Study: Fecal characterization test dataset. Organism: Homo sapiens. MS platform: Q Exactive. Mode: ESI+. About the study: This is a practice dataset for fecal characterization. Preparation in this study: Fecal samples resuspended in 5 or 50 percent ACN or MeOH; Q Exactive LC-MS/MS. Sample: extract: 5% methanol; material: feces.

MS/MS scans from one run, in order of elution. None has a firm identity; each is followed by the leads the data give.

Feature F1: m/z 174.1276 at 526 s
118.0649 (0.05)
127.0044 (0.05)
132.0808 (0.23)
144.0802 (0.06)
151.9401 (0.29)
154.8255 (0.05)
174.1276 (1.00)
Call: C12H16N+; most likely C12H15N as [M+H]+. No structure assigned.

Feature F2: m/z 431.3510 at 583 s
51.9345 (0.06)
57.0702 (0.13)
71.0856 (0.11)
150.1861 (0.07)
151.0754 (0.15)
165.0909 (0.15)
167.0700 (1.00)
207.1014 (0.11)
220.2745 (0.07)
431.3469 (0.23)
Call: The ion is C28H47O3+. A better scan would help confirm this.
Structure candidates for C28H46O3 [M+H]+, most likely first: CC(=CCC1=C(O)C(C)=C(C)C(=O)C1=O)CCCC(C)CCCC(C)CCCC(C)C: 0.21; CC1=C(C)C2=C(CCC(C)(CCCC(C)CCCC(C)CCCC(C)C)O2)C(=O)C1=O: 0.15; something else: 0.64
Peaks: m/z 431.3469 C28H47O3+ (precursor); m/z 207.1014 C12H15O3+; m/z 167.0700 C9H11O3+; m/z 165.0909 C10H13O2+; m/z 151.0754 C9H11O2+; m/z 71.0856 C5H11+; m/z 57.0702 C4H9+

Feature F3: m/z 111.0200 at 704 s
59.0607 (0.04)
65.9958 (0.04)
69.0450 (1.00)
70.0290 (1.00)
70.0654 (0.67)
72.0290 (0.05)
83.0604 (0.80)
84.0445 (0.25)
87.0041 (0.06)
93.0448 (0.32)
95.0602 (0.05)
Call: Not annotated.
